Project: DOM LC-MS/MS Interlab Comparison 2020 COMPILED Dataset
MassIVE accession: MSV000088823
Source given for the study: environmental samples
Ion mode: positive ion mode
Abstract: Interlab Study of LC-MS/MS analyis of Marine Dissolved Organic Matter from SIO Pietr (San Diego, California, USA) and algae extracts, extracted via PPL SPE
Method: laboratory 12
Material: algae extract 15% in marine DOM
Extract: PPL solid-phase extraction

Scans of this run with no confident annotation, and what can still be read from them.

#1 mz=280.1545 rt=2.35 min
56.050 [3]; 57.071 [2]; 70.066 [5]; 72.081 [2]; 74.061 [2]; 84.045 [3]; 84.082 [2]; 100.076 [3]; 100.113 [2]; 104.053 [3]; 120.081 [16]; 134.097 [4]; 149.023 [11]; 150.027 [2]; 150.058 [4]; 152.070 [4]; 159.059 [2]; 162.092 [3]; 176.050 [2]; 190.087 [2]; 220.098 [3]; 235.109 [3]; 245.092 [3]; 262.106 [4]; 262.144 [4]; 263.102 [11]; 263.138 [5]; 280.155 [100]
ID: Ion formula probably C15H22NO4+.
Annotated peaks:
56.050: C3H6N+
57.071: C4H9+
70.066: C4H8N+
72.081: C4H10N+
74.061: C3H8NO+
84.045: C4H6NO+
84.082: C5H10N+
100.076: C5H10NO+
100.113: C6H14N+
120.081: C8H10N+
134.097: C9H12N+
149.023: C8H5O3+
152.070: C8H10NO2+
162.092: C10H12NO+
190.087: C11H12NO2+
220.098: C12H14NO3+
262.144: C15H20NO3+
280.155: precursor

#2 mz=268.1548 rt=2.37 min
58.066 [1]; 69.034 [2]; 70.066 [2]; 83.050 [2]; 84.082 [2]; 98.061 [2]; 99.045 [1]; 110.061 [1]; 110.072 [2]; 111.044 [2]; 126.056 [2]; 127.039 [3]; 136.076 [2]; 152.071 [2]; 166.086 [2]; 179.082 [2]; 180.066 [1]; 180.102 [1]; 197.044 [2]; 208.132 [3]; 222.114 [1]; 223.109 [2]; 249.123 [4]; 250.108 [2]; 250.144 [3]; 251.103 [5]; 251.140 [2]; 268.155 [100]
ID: Ion formula probably C14H22NO4+. A better scan would help confirm this.
Annotated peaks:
58.066: C3H8N+
69.034: C4H5O+
70.066: C4H8N+
83.050: C5H7O+
84.082: C5H10N+
98.061: C5H8NO+
99.045: C5H7O2+
110.061: C6H8NO+
111.044: C6H7O2+
126.056: C6H8NO2+
127.039: C6H7O3+
136.076: C8H10NO+
152.071: C8H10NO2+
166.086: C9H12NO2+
180.066: C9H10NO3+
180.102: C10H14NO2+
222.114: C12H16NO3+
250.144: C14H20NO3+
268.155: precursor

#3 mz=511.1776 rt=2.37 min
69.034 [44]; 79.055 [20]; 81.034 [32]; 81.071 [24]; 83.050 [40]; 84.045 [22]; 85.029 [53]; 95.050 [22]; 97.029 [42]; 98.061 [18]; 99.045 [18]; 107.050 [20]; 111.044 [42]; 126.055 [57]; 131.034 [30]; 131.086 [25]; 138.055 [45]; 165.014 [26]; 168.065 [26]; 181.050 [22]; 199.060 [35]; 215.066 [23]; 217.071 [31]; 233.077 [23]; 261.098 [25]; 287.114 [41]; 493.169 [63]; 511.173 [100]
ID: Precursor loses H2O to 493.169. Small ions: 131.086 C10H11+, 126.055 C6H8NO2+, 111.044 C6H7O2+, 107.050 C7H7O+, 99.045 C5H7O2+, 98.061 C5H8NO+, 97.029 C5H5O2+, 95.050 C6H7O+, 85.029 C4H5O2+, 84.045 C4H6NO+, 83.050 C5H7O+, 81.071 C6H9+, 81.034 C5H5O+, 79.055 C6H7+, 69.034 C4H5O+. Often a marker: 84.045 (glutamate or glutamine fragment); isomers are possible. Candidate ion formulas, none certain: C26H25F2N4O5+ 0.09.

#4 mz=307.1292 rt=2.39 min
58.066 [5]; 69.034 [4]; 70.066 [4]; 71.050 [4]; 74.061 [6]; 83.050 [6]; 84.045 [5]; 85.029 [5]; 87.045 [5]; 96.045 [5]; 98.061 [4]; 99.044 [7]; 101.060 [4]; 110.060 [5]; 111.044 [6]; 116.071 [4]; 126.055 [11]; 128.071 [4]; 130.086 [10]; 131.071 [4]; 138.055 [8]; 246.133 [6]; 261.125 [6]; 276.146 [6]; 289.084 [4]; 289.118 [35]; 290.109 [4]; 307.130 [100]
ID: The ion is C15H19N2O5+. A better scan would help confirm this.
Annotated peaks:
58.066: C3H8N+
69.034: C4H5O+
70.066: C4H8N+
71.050: C4H7O+
74.061: C3H8NO+
83.050: C5H7O+
84.045: C4H6NO+
85.029: C4H5O2+
87.045: C4H7O2+
96.045: C5H6NO+
98.061: C5H8NO+
99.044: C5H7O2+
101.060: C5H9O2+
110.060: C6H8NO+
111.044: C6H7O2+
116.071: C5H10NO2+
126.055: C6H8NO2+
128.071: C6H10NO2+
130.086: C6H12NO2+
131.071: C6H11O3+
138.055: C7H8NO2+
261.125: C14H17N2O3+
289.118: C15H17N2O4+
307.130: precursor

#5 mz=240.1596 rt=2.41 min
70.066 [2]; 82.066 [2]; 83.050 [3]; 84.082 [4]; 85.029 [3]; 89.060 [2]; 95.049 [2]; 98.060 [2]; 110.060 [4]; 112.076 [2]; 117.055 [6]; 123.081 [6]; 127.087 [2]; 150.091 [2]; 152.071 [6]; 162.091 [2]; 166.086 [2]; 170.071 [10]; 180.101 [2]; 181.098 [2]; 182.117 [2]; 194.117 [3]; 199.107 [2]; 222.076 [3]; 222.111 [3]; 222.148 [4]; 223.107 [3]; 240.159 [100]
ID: Ion C13H22NO3+, likely [M+H]+ of C13H21NO3; structure open.
Annotated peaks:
70.066: C4H8N+
82.066: C5H8N+
83.050: C5H7O+
84.082: C5H10N+
85.029: C4H5O2+
95.049: C6H7O+
98.060: C5H8NO+
110.060: C6H8NO+
112.076: C6H10NO+
117.055: C5H9O3+
150.091: C9H12NO+
152.071: C8H10NO2+
162.091: C10H12NO+
166.086: C9H12NO2+
182.117: C10H16NO2+
240.159: precursor

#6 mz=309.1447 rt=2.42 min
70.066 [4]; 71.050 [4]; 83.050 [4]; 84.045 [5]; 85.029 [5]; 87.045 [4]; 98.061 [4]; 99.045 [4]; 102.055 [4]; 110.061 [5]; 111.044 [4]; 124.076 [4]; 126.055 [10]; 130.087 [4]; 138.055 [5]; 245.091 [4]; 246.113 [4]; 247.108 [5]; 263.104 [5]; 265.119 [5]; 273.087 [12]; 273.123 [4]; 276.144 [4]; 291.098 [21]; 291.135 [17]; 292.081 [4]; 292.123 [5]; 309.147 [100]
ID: Ion C15H21N2O5+, likely [M+H]+ of C15H20N2O5; structure open. A better scan would help confirm this.
Structure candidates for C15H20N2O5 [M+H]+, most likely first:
11% COC(=O)CCC(N)C(=O)NC(Cc1ccccc1)C(=O)O (in silico)
89% something else
Annotated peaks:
70.066: C4H8N+
71.050: C4H7O+
83.050: C5H7O+
84.045: C4H6NO+
85.029: C4H5O2+
87.045: C4H7O2+
98.061: C5H8NO+
99.045: C5H7O2+
102.055: C4H8NO2+
110.061: C6H8NO+
111.044: C6H7O2+
124.076: C7H10NO+
126.055: C6H8NO2+
130.087: C6H12NO2+
138.055: C7H8NO2+
246.113: C14H16NO3+
247.108: C13H15N2O3+
263.104: C13H15N2O4+
265.119: C13H17N2O4+
273.123: C15H17N2O3+
291.135: C15H19N2O4+
309.147: precursor

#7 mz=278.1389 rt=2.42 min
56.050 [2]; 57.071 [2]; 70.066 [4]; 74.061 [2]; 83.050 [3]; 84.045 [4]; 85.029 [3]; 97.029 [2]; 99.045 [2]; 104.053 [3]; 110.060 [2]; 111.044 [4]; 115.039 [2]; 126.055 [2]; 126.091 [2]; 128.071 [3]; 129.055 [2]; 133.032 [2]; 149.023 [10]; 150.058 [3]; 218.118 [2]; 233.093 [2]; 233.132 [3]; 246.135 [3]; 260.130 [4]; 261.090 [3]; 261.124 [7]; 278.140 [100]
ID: Ion formula probably C15H20NO4+.
Annotated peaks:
56.050: C3H6N+
57.071: C4H9+
70.066: C4H8N+
74.061: C3H8NO+
83.050: C5H7O+
84.045: C4H6NO+
85.029: C4H5O2+
97.029: C5H5O2+
99.045: C5H7O2+
110.060: C6H8NO+
111.044: C6H7O2+
115.039: C5H7O3+
126.055: C6H8NO2+
126.091: C7H12NO+
128.071: C6H10NO2+
129.055: C6H9O3+
149.023: C8H5O3+
218.118: C13H16NO2+
278.140: precursor

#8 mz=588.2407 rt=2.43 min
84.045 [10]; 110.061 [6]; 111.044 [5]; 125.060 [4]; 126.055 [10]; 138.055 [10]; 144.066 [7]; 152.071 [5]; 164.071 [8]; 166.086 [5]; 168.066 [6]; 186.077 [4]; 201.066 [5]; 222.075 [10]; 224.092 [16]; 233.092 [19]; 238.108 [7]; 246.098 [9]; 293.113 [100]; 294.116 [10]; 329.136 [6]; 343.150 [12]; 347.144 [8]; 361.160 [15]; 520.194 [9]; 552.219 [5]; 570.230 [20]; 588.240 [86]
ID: Small ions: 168.066 C8H10NO3+, 152.071 C8H10NO2+, 144.066 C6H10NO3+, 126.055 C6H8NO2+, 110.061 C6H8NO+, 84.045 C4H6NO+.

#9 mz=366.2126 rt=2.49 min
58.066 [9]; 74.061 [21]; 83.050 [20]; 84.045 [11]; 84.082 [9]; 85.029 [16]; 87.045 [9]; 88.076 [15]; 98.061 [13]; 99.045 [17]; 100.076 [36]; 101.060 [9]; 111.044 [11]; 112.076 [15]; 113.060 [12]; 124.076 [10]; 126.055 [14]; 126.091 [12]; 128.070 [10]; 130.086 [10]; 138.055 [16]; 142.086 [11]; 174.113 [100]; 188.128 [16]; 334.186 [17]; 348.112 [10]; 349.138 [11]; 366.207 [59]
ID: Candidate ion formulas, none certain: C16H32NO8+ 0.80. Under C16H32NO8+: peaks explained: 334.186 C15H28NO7+, 188.128 C9H18NO3+, 174.113 C8H16NO3+, 113.060 C6H9O2+, 111.044 C6H7O2+, 101.060 C5H9O2+, 99.045 C5H7O2+, 87.045 C4H7O2+, 85.029 C4H5O2+, 83.050 C5H7O+.

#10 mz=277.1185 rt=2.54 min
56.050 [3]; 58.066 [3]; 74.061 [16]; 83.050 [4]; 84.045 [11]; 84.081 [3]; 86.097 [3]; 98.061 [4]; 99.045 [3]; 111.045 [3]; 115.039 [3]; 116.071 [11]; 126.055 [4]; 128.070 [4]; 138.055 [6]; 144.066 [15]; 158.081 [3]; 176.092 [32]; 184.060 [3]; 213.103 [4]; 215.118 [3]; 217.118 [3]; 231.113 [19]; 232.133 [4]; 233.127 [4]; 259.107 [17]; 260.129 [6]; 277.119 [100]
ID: Ion C14H17N2O4+, likely [M+H]+ of C14H16N2O4; structure open.
Annotated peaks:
56.050: C3H6N+
58.066: C3H8N+
74.061: C3H8NO+
83.050: C5H7O+
84.045: C4H6NO+
84.081: C5H10N+
86.097: C5H12N+
98.061: C5H8NO+
99.045: C5H7O2+
111.045: C6H7O2+
115.039: C5H7O3+
116.071: C5H10NO2+
126.055: C6H8NO2+
128.070: C6H10NO2+
138.055: C7H8NO2+
144.066: C6H10NO3+
158.081: C7H12NO3+
184.060: C8H10NO4+
213.103: C13H13N2O+
215.118: C13H15N2O+
231.113: C13H15N2O2+
277.119: precursor

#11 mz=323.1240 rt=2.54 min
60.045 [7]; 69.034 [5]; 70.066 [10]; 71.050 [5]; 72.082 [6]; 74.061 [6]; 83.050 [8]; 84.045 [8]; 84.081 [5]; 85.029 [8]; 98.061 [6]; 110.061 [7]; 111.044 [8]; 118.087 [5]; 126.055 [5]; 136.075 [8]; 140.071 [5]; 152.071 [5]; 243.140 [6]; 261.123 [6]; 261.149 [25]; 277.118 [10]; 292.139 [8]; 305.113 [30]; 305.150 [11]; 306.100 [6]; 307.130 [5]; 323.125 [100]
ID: Ion formula probably C15H19N2O6+.
Annotated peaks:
60.045: C2H6NO+
69.034: C4H5O+
70.066: C4H8N+
71.050: C4H7O+
72.082: C4H10N+
74.061: C3H8NO+
83.050: C5H7O+
84.045: C4H6NO+
84.081: C5H10N+
85.029: C4H5O2+
98.061: C5H8NO+
110.061: C6H8NO+
111.044: C6H7O2+
118.087: C5H12NO2+
126.055: C6H8NO2+
136.075: C8H10NO+
140.071: C7H10NO2+
152.071: C8H10NO2+
305.113: C15H17N2O5+
323.125: precursor

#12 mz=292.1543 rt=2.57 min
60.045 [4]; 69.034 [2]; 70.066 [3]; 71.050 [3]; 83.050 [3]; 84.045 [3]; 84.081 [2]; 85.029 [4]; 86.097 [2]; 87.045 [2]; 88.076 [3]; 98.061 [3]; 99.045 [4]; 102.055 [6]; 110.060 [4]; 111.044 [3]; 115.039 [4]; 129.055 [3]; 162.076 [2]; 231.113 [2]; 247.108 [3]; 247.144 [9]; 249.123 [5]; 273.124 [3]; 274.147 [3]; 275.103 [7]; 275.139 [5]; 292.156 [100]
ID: Ion C16H22NO4+, likely [M+H]+ of C16H21NO4; structure open. A better scan would help confirm this.
Annotated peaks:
60.045: C2H6NO+
69.034: C4H5O+
70.066: C4H8N+
71.050: C4H7O+
83.050: C5H7O+
84.045: C4H6NO+
84.081: C5H10N+
85.029: C4H5O2+
86.097: C5H12N+
87.045: C4H7O2+
88.076: C4H10NO+
98.061: C5H8NO+
99.045: C5H7O2+
102.055: C4H8NO2+
110.060: C6H8NO+
111.044: C6H7O2+
115.039: C5H7O3+
129.055: C6H9O3+
162.076: C6H12NO4+
292.156: precursor

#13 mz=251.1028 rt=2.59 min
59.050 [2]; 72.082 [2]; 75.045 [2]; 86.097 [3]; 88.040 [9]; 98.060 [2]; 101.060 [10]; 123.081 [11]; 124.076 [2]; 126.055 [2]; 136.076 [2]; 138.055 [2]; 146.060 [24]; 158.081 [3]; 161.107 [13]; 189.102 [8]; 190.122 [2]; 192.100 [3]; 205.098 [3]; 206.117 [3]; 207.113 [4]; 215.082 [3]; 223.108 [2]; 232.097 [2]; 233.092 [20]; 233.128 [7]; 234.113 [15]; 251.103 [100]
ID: Ion C12H15N2O4+, likely [M+H]+ of C12H14N2O4; structure open.
Annotated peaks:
59.050: C3H7O+
72.082: C4H10N+
75.045: C3H7O2+
88.040: C3H6NO2+
98.060: C5H8NO+
101.060: C5H9O2+
124.076: C7H10NO+
126.055: C6H8NO2+
136.076: C8H10NO+
138.055: C7H8NO2+
146.060: C9H8NO+
158.081: C7H12NO3+
161.107: C10H13N2+
189.102: C11H13N2O+
205.098: C11H13N2O2+
207.113: C11H15N2O2+
215.082: C12H11N2O2+
223.108: C11H15N2O3+
233.092: C12H13N2O3+
251.103: precursor

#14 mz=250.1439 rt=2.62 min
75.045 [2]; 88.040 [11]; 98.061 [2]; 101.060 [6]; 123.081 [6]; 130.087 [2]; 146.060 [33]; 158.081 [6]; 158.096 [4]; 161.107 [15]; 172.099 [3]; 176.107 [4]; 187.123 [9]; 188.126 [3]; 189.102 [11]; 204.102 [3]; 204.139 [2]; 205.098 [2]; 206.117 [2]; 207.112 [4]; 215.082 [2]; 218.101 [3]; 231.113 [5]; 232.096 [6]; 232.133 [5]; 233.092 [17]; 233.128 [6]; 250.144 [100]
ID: The ion is C14H20NO3+.

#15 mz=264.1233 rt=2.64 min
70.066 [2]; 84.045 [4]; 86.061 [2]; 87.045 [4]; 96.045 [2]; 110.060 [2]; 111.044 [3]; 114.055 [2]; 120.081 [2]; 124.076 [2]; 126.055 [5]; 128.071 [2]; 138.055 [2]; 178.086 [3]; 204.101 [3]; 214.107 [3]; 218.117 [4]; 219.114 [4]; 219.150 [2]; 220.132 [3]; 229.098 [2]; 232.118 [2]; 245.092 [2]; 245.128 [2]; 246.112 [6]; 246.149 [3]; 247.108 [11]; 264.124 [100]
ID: The ion is C14H18NO4+.

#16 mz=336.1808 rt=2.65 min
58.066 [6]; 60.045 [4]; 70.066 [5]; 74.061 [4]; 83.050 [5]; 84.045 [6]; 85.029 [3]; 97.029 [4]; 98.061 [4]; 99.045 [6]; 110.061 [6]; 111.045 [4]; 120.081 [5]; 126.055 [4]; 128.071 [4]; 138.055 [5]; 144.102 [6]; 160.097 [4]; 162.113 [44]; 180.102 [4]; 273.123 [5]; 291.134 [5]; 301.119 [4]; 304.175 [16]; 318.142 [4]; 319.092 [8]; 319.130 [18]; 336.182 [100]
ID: Ion formula probably C18H26NO5+. A better scan would help confirm this.
Annotated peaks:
58.066: C3H8N+
60.045: C2H6NO+
70.066: C4H8N+
74.061: C3H8NO+
83.050: C5H7O+
84.045: C4H6NO+
85.029: C4H5O2+
97.029: C5H5O2+
98.061: C5H8NO+
99.045: C5H7O2+
110.061: C6H8NO+
111.045: C6H7O2+
120.081: C8H10N+
126.055: C6H8NO2+
128.071: C6H10NO2+
138.055: C7H8NO2+
144.102: C7H14NO2+
160.097: C7H14NO3+
162.113: C7H16NO3+
180.102: C10H14NO2+
336.182: precursor

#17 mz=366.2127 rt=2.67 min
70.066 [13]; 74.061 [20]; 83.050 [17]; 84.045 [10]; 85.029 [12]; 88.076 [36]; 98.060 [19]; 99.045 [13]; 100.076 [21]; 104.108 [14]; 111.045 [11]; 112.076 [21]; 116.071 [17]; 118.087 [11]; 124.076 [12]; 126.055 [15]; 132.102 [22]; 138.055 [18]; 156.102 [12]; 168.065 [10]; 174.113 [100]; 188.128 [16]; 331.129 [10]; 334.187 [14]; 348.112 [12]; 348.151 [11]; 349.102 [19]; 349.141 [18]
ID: [M+H]+ of C16H31NO8; a weak lead is COC1C(C)OC(OC2C(C)OC(O)C(O)C2N(C)C)C(OC)C1O or something close to it. Class: Organooxygen compounds.
Annotated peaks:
70.066: C4H8N+
74.061: C3H8NO+
83.050: C5H7O+
84.045: C4H6NO+
85.029: C4H5O2+
88.076: C4H10NO+
98.060: C5H8NO+
99.045: C5H7O2+
100.076: C5H10NO+
104.108: C5H14NO+
111.045: C6H7O2+
112.076: C6H10NO+
116.071: C5H10NO2+
118.087: C5H12NO2+
124.076: C7H10NO+
126.055: C6H8NO2+
132.102: C6H14NO2+
138.055: C7H8NO2+
156.102: C8H14NO2+
168.065: C8H10NO3+
174.113: C8H16NO3+
188.128: C9H18NO3+
334.187: C15H28NO7+

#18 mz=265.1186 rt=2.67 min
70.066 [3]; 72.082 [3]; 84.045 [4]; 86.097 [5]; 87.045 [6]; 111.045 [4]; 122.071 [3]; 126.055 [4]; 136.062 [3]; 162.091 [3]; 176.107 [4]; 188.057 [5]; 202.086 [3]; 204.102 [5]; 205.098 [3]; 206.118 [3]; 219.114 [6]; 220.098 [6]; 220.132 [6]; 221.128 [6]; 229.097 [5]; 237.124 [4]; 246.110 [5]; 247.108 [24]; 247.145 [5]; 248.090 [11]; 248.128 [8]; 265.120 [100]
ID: Ion C13H17N2O4+, likely [M+H]+ of C13H16N2O4; structure open.
Structure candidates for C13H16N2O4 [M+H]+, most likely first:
20% COc1ccc(C2=NNC(=O)CC2CO)cc1OC
80% something else
Annotated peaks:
70.066: C4H8N+
72.082: C4H10N+
84.045: C4H6NO+
86.097: C5H12N+
87.045: C4H7O2+
111.045: C6H7O2+
126.055: C6H8NO2+
162.091: C10H12NO+
176.107: C11H14NO+
202.086: C12H12NO2+
204.102: C12H14NO2+
205.098: C11H13N2O2+
206.118: C12H16NO2+
219.114: C12H15N2O2+
220.098: C12H14NO3+
221.128: C12H17N2O2+
229.097: C13H13N2O2+
237.124: C12H17N2O3+
247.108: C13H15N2O3+
265.120: precursor

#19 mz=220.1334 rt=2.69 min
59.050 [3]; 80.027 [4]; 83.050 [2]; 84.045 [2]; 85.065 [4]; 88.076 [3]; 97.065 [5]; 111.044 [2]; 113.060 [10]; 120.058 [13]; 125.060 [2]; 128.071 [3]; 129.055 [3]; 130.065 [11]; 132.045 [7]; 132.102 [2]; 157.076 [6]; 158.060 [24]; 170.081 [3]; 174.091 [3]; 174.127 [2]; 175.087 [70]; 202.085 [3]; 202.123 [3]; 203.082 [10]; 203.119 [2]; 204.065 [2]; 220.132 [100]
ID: Small ions: 130.065 C9H8N+, 113.060 C6H9O2+, 97.065 C6H9O+, 85.065 C5H9O+. Often a marker: 130.065 (indole methylene); isomers are possible.
